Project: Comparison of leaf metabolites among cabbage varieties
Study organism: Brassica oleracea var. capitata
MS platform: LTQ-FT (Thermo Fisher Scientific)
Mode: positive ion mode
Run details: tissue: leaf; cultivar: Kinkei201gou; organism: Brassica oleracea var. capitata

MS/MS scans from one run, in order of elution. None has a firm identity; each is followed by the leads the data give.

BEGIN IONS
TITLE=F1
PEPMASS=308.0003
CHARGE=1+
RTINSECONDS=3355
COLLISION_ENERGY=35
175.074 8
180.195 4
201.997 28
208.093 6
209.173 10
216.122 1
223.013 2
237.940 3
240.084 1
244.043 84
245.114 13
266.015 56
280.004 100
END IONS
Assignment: Likely inorganic or metal-containing ion. A better scan would help confirm this.

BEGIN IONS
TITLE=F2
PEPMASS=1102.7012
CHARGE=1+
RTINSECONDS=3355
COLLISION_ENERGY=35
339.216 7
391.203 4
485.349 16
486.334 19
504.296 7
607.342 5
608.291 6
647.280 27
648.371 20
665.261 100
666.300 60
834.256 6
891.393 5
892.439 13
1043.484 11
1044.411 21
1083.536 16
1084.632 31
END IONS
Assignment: Tentatively Aureobasidin A, CCC(C)C1NC(=O)C2CCCN2C(=O)C(Cc2ccccc2)N(C)C(=O)C(Cc2ccccc2)NC(=O)C(C(C)C)N(C)C(=O)C(C(C)CC)OC(=O)C(C(C)(C)O)N(C)C(=O)C(CC(C)C)NC(=O)C(C(C)C)N(C)C1=O or a related isomer (C60H92N8O11, [M+H]+). Class: Peptidomimetics. The selected precursor is its M+1 isotope peak.

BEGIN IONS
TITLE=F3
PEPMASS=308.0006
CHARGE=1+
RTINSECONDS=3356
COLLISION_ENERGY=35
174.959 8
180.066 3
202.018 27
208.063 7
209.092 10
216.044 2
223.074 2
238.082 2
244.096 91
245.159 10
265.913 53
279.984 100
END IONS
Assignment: Likely inorganic or metal-containing ion. A better scan would help confirm this.

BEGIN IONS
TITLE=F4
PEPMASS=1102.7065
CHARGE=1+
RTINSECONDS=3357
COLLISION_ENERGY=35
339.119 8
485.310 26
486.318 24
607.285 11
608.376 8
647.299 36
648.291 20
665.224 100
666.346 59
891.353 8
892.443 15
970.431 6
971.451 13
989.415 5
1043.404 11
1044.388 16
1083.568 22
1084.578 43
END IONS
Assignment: Tentatively Aureobasidin A, CCC(C)C1NC(=O)C2CCCN2C(=O)C(Cc2ccccc2)N(C)C(=O)C(Cc2ccccc2)NC(=O)C(C(C)C)N(C)C(=O)C(C(C)CC)OC(=O)C(C(C)(C)O)N(C)C(=O)C(CC(C)C)NC(=O)C(C(C)C)N(C)C1=O or a related isomer (C60H92N8O11, [M+H]+). The selected precursor is its M+1 isotope peak.

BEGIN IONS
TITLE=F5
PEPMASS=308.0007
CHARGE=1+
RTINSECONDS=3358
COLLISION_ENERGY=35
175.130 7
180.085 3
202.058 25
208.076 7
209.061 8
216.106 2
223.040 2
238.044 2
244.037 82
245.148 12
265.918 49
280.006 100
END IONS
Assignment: Likely inorganic or metal-containing ion. A better scan would help confirm this.

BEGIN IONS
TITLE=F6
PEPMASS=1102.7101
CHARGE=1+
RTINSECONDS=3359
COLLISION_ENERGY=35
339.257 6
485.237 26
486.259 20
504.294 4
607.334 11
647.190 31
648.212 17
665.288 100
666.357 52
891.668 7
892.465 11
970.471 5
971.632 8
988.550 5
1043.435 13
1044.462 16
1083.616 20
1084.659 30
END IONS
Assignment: Tentatively Aureobasidin A, CCC(C)C1NC(=O)C2CCCN2C(=O)C(Cc2ccccc2)N(C)C(=O)C(Cc2ccccc2)NC(=O)C(C(C)C)N(C)C(=O)C(C(C)CC)OC(=O)C(C(C)(C)O)N(C)C(=O)C(CC(C)C)NC(=O)C(C(C)C)N(C)C1=O or a related isomer (C60H92N8O11, [M+H]+). The selected precursor is its M+1 isotope peak.

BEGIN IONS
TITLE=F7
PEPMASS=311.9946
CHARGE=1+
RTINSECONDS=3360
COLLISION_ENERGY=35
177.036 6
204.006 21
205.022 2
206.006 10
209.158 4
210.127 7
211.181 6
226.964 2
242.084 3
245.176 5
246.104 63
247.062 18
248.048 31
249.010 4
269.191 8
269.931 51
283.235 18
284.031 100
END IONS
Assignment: Likely inorganic or metal-containing ion. A better scan would help confirm this.

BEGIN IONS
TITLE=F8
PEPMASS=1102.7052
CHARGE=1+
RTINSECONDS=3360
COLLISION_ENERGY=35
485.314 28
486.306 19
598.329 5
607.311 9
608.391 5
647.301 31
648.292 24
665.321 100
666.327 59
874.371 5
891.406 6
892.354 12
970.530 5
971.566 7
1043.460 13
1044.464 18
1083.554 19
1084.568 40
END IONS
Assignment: Tentatively Aureobasidin A, CCC(C)C1NC(=O)C2CCCN2C(=O)C(Cc2ccccc2)N(C)C(=O)C(Cc2ccccc2)NC(=O)C(C(C)C)N(C)C(=O)C(C(C)CC)OC(=O)C(C(C)(C)O)N(C)C(=O)C(CC(C)C)NC(=O)C(C(C)C)N(C)C1=O or a related isomer (C60H92N8O11, [M+H]+). The selected precursor is its M+1 isotope peak.

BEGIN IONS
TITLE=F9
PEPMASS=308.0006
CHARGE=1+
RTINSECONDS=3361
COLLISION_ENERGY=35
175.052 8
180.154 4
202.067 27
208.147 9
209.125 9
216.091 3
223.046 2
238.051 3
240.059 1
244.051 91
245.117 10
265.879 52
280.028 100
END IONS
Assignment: Likely inorganic or metal-containing ion. A better scan would help confirm this.

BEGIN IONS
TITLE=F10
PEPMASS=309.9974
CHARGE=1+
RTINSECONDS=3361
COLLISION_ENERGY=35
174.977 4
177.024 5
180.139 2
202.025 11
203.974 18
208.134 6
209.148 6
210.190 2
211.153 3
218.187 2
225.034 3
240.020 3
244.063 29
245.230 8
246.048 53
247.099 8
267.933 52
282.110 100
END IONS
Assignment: Likely inorganic or metal-containing ion. A better scan would help confirm this.

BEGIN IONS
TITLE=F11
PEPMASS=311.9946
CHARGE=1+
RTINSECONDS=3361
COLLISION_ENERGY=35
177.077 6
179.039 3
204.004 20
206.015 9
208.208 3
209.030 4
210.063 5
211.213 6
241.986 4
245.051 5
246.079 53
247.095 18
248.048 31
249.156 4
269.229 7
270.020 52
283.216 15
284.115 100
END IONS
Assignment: Likely inorganic or metal-containing ion. A better scan would help confirm this.

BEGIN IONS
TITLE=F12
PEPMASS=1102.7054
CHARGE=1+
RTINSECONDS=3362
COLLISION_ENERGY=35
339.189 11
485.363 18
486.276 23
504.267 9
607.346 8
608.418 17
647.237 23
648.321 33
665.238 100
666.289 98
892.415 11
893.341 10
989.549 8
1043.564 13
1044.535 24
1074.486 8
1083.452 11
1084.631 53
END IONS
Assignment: Tentatively Aureobasidin A, CCC(C)C1NC(=O)C2CCCN2C(=O)C(Cc2ccccc2)N(C)C(=O)C(Cc2ccccc2)NC(=O)C(C(C)C)N(C)C(=O)C(C(C)CC)OC(=O)C(C(C)(C)O)N(C)C(=O)C(CC(C)C)NC(=O)C(C(C)C)N(C)C1=O or a related isomer (C60H92N8O11, [M+H]+). The selected precursor is its M+1 isotope peak.

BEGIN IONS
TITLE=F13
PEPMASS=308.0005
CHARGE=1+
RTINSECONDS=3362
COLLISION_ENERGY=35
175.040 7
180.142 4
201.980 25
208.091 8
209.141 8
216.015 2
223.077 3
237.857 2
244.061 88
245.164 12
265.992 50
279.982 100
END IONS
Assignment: Likely inorganic or metal-containing ion. A better scan would help confirm this.

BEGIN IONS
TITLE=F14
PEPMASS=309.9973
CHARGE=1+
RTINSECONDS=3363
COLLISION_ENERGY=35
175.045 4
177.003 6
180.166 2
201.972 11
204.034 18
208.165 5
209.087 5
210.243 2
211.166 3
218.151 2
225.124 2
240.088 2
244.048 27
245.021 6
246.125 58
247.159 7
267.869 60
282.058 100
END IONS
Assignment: Likely inorganic or metal-containing ion. A better scan would help confirm this.

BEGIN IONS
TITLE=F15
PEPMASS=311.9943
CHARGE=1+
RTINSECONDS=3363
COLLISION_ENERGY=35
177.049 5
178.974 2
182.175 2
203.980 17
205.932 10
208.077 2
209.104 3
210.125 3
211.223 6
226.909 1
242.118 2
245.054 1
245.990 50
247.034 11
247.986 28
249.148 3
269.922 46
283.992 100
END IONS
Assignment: Likely inorganic or metal-containing ion. A better scan would help confirm this.
